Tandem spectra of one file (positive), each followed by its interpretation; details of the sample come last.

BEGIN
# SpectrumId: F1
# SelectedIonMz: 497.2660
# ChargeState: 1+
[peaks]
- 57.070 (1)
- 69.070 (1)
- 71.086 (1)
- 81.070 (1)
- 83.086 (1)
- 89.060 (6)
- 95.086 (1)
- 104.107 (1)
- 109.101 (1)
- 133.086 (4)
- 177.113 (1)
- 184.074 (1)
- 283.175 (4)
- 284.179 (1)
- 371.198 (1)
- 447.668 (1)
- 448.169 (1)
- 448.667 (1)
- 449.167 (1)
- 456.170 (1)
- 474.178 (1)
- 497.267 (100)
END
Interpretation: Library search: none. Formula: undetermined. Small ions: 109.101 C8H13+, 104.107 C5H14NO+, 95.086 C7H11+, 89.060 C4H9O2+, 83.086 C6H11+, 81.070 C6H9+, 71.086 C5H11+, 69.070 C5H9+, 57.070 C4H9+. Possible markers: 89.060 (polyethylene glycol unit). RT 477 s.

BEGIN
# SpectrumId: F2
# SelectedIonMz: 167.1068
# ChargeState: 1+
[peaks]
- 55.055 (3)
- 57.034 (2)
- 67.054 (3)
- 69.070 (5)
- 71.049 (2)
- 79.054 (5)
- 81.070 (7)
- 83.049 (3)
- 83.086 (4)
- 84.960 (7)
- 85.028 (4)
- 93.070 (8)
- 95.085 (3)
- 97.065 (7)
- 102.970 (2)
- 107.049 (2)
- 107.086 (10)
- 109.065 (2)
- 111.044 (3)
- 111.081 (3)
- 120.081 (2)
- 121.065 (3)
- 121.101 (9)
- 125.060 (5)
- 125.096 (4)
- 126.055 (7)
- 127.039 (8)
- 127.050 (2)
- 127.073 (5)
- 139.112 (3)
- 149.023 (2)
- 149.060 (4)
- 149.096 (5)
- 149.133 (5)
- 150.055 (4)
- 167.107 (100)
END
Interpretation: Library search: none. Candidate ion formulas, none certain: C10H15O2+ (score 0.80, explains 65%). Assuming C10H15O2+: main product ions: 149.096 C10H13O+, 139.112 C9H15O+, 125.096 C8H13O+, 125.060 C7H9O2+, 121.065 C8H9O+, 111.081 C7H11O+, 111.044 C6H7O2+, 109.065 C7H9O+, 107.086 C8H11+, 107.049 C7H7O+, 97.065 C6H9O+, 95.085 C7H11+, 93.070 C7H9+, 85.028 C4H5O2+, 83.086 C6H11+, 83.049 C5H7O+, 81.070 C6H9+, 79.054 C6H7+, 71.049 C4H7O+, 69.070 C5H9+, 67.054 C5H7+, 57.034 C3H5O+, 55.055 C4H7+. Precursor loses H2O to 149.096, C2H2O to 125.096, C3H6 to 125.060, C2H4O2 to 107.086. RT 481 s.

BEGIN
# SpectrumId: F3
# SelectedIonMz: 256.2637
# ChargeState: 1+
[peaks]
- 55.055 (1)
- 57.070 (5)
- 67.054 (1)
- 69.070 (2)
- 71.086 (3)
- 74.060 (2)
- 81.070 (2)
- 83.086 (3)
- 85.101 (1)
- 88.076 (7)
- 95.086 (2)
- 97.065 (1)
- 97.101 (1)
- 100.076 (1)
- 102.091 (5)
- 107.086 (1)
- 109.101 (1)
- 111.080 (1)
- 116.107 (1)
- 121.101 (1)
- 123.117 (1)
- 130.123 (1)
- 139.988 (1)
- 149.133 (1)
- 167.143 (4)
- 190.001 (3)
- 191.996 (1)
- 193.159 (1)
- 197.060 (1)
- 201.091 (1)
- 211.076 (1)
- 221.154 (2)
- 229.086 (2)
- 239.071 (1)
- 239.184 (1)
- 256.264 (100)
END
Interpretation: Likely Palmitamide, CCCCCCCCCCCCCCCC(N)=O or a close isomer (C16H33NO, [M+H]+). Estimated probability 0.81. RT 478 s.
Peaks: 256.264 C16H34NO+ precursor; 130.123 C7H16NO+; 116.107 C6H14NO+; 111.080 C7H11O+; 109.101 C8H13+; 107.086 C8H11+; 102.091 C5H12NO+; 100.076 C5H10NO+; 97.101 C7H13+; 97.065 C6H9O+; 95.086 C7H11+; 88.076 C4H10NO+; 85.101 C6H13+; 83.086 C6H11+; 81.070 C6H9+; 74.060 C3H8NO+; 71.086 C5H11+; 69.070 C5H9+; 67.054 C5H7+; 57.070 C4H9+; 55.055 C4H7+
Ranked candidates for C16H33NO [M+H]+: Palmitamide, CCCCCCCCCCCCCCCC(N)=O (0.81); something else (0.19)

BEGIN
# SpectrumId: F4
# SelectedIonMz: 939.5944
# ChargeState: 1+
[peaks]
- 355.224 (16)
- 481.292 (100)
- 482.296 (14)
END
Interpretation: Tentatively Chaxine B, CC(C)C(C)C=CC(C)C1CCC2C(=CC(=O)OC3(C)CCC(O)CC3=O)C(=O)CCC21C or a related isomer (C28H42O5, [2M+Na]+). Another ion of the same compound would help confirm this. Estimated probability 0.50. RT 476 s.
Peaks: 481.292 C28H42NaO5+; 355.224 C21H32NaO3+

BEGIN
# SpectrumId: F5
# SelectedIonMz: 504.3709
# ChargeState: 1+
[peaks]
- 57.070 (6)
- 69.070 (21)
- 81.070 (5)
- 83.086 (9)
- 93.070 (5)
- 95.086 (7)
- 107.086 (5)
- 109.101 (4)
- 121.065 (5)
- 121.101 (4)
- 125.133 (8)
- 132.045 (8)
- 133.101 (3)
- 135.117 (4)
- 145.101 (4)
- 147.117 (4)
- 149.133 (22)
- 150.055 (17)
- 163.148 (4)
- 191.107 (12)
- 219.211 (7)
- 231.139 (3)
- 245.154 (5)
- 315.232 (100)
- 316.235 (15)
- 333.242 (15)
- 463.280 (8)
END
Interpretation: Ion C30H50NO5+, likely [M+NH4]+ of C30H46O5; structure open. Estimated probability 0.88. RT 477 s.
Peaks: 333.242 C21H33O3+; 315.232 C21H31O2+; 245.154 C16H21O2+; 219.211 C16H27+; 191.107 C12H15O2+; 150.055 C8H8NO2+; 149.133 C11H17+; 147.117 C11H15+; 135.117 C10H15+; 125.133 C9H17+; 121.065 C8H9O+; 107.086 C8H11+; 95.086 C7H11+; 93.070 C7H9+; 83.086 C6H11+; 81.070 C6H9+; 69.070 C5H9+; 57.070 C4H9+

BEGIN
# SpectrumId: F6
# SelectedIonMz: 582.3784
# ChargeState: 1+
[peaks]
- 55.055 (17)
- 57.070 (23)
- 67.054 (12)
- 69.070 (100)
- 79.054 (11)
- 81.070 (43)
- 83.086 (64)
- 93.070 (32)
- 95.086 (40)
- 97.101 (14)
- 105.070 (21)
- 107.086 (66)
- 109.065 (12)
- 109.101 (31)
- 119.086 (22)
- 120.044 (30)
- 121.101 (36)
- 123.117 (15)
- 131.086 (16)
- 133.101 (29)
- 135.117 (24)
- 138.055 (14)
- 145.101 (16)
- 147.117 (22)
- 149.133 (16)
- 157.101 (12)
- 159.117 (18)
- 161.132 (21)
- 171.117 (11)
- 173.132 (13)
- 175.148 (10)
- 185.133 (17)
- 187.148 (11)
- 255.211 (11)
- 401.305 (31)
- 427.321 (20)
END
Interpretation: Best ion formula, uncertain: C35H52NO6+. Estimated probability 0.78. RT 478 s.
Peaks: 427.321 C28H43O3+; 401.305 C26H41O3+; 255.211 C19H27+; 187.148 C14H19+; 185.133 C14H17+; 175.148 C13H19+; 173.132 C13H17+; 171.117 C13H15+; 161.132 C12H17+; 159.117 C12H15+; 157.101 C12H13+; 149.133 C11H17+; 147.117 C11H15+; 145.101 C11H13+; 138.055 C7H8NO2+; 135.117 C10H15+; 131.086 C10H11+; 120.044 C7H6NO+; 119.086 C9H11+; 109.101 C8H13+; 109.065 C7H9O+; 107.086 C8H11+; 105.070 C8H9+; 97.101 C7H13+; 95.086 C7H11+; 93.070 C7H9+; 83.086 C6H11+; 81.070 C6H9+; 79.054 C6H7+; 69.070 C5H9+; 67.054 C5H7+; 57.070 C4H9+; 55.055 C4H7+

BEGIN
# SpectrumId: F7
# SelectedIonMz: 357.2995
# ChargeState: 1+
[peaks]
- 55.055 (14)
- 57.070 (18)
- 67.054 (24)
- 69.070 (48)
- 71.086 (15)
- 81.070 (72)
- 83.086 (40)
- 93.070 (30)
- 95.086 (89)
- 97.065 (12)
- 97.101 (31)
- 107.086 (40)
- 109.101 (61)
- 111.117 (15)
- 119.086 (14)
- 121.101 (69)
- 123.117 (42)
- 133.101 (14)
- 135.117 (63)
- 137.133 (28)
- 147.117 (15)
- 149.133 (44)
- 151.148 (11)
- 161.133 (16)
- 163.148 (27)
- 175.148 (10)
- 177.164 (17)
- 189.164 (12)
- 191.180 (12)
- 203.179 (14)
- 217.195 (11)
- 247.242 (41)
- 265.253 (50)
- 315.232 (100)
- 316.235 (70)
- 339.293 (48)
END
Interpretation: The ion is C21H41O4+. Likely class: Glycerolipids. Estimated probability 1.00. RT 480 s.
Peaks: 265.253 C18H33O+; 247.242 C18H31+; 191.180 C14H23+; 189.164 C14H21+; 177.164 C13H21+; 175.148 C13H19+; 163.148 C12H19+; 161.133 C12H17+; 151.148 C11H19+; 149.133 C11H17+; 147.117 C11H15+; 137.133 C10H17+; 135.117 C10H15+; 119.086 C9H11+; 111.117 C8H15+; 109.101 C8H13+; 107.086 C8H11+; 97.101 C7H13+; 97.065 C6H9O+; 95.086 C7H11+; 93.070 C7H9+; 83.086 C6H11+; 81.070 C6H9+; 71.086 C5H11+; 69.070 C5H9+; 67.054 C5H7+; 57.070 C4H9+; 55.055 C4H7+

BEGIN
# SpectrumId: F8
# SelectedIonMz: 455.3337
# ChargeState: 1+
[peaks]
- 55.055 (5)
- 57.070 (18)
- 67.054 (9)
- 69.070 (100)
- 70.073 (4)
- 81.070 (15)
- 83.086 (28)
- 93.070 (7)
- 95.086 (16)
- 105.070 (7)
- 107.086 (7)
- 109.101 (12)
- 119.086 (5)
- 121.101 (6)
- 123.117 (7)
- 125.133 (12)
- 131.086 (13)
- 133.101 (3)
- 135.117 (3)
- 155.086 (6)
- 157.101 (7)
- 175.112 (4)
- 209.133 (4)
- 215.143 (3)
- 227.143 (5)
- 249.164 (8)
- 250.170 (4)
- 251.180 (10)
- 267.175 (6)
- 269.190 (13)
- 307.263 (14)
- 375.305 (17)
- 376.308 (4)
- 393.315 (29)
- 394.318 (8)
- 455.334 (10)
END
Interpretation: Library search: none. Formula: undetermined. Small ions: 157.101 C12H13+, 155.086 C12H11+, 131.086 C10H11+, 125.133 C9H17+, 119.086 C9H11+, 109.101 C8H13+, 107.086 C8H11+, 105.070 C8H9+, 95.086 C7H11+, 93.070 C7H9+, 83.086 C6H11+, 81.070 C6H9+, 69.070 C5H9+, 67.054 C5H7+, 57.070 C4H9+. RT 477 s.

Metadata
Source: Alternaria
Instrument: Q Exactive
Preparation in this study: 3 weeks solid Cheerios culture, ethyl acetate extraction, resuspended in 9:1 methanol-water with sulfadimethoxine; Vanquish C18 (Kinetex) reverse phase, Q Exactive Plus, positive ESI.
Material: fungal culture extract
Extract: ethyl acetate
Method: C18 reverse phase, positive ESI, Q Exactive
Time: 3 weeks
Dataset: Chemical and Genetic Fungal Diversity
